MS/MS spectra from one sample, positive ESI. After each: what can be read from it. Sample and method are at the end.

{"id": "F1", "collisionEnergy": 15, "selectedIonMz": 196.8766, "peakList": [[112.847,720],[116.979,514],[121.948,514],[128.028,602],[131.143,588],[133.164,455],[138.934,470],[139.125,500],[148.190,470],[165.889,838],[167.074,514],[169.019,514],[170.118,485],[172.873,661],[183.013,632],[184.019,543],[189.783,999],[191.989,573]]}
Unassigned. RT 38 s.

{"id": "F2", "collisionEnergy": 15, "selectedIonMz": 282.1198, "peakList": [[100.076,35],[105.069,35],[109.052,43,"C4H5N4+"],[110.070,45,"C5H8N3+"],[112.050,35],[115.997,51],[116.016,46],[137.999,55],[139.006,36],[150.078,999,"C6H8N5+"],[151.075,81],[156.080,41],[162.020,36],[174.091,75],[175.093,36],[182.066,39],[210.130,49],[282.116,38]]}
Tentative composition C11H16N5O4+. Estimated probability 0.69. RT 49 s.

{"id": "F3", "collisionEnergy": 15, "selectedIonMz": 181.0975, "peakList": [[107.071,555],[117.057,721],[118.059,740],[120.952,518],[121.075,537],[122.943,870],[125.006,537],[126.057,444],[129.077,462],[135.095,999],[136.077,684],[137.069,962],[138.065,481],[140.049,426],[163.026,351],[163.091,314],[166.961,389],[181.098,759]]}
Tentative composition C9H13N2O2+. This ion alone may not settle the call. Some main peaks are unassigned, so the spectrum may be mixed. The spectrum may be mixed. RT 70 s.

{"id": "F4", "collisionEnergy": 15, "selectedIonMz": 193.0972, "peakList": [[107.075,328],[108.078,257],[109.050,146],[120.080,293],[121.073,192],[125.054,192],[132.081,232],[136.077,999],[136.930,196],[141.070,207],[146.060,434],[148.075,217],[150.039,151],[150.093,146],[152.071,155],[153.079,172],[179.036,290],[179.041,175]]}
Tentative composition C10H13N2O2+. RT 101 s.

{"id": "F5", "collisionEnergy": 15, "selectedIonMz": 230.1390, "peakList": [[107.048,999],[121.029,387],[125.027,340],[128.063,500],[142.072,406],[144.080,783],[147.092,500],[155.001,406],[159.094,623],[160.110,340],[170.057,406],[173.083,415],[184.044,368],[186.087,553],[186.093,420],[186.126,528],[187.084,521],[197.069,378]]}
Not annotated. RT 106 s.

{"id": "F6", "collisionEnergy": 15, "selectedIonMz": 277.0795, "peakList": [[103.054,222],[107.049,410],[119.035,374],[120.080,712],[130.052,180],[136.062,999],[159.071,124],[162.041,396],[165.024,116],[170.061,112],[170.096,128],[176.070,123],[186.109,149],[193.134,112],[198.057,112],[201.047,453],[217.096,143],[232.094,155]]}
Losses from the precursor: C2H8NO4P to 136.062. RT 112 s.

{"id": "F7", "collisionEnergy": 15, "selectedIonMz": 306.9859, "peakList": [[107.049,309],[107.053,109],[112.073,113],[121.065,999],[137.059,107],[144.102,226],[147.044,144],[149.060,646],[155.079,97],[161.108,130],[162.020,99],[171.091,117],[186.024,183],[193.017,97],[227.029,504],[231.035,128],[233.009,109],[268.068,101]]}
Losses from the precursor: SO3 to 227.029. RT 129 s.

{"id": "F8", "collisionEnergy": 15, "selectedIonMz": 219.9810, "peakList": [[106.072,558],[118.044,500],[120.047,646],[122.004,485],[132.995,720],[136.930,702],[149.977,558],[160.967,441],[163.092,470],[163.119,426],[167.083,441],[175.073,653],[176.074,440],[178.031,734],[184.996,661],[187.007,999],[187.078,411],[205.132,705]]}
Losses from the precursor: H3PO4 to 122.004. RT 178 s.

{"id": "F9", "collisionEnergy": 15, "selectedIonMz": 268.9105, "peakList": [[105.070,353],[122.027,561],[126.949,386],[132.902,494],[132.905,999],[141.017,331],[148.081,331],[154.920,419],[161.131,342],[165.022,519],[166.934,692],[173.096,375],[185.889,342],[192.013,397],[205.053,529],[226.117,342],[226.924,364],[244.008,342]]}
Not annotated. The spectrum may be mixed. RT 204 s.

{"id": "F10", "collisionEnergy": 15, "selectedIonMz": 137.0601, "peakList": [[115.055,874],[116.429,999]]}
Tentative composition C8H9O2+. May be an in-source fragment. Some main peaks are unassigned, so the spectrum may be mixed. RT 224 s.

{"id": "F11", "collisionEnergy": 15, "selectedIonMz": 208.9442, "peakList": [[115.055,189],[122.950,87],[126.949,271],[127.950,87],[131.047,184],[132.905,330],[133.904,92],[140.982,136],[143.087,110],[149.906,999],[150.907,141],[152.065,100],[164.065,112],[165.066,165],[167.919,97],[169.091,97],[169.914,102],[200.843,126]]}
Unknown. RT 328 s.

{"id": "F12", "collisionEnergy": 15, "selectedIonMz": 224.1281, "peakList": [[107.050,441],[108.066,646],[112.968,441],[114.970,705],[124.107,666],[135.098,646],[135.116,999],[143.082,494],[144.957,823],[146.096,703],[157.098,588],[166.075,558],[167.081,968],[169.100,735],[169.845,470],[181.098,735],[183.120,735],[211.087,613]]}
Tentative composition C12H18NO3+. This scan alone may not settle the call. Some main peaks are unassigned, so the spectrum may be mixed. RT 405 s.

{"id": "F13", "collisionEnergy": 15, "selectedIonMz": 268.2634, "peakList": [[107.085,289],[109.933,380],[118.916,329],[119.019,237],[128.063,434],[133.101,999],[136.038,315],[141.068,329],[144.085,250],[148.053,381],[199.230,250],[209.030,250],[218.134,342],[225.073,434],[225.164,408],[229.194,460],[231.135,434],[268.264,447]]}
Tentative composition C17H34NO+. This ion alone may not settle the call. Some main peaks are unassigned, so the spectrum may be mixed. RT 449 s.

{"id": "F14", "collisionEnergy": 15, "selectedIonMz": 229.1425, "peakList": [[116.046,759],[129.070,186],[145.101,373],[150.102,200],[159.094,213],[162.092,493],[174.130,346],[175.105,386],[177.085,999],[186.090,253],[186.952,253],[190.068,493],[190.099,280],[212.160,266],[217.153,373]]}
Not annotated. The spectrum may be mixed. RT 505 s.

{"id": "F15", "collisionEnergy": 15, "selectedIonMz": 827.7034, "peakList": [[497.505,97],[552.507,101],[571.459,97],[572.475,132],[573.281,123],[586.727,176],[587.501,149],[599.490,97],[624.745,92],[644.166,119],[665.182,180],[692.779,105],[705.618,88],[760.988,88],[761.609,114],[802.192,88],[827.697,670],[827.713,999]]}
Tentative composition C51H96NaO6+. This ion alone may not settle the call. RT 622 s.

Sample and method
MS platform: Waters SYNAPT G2-S
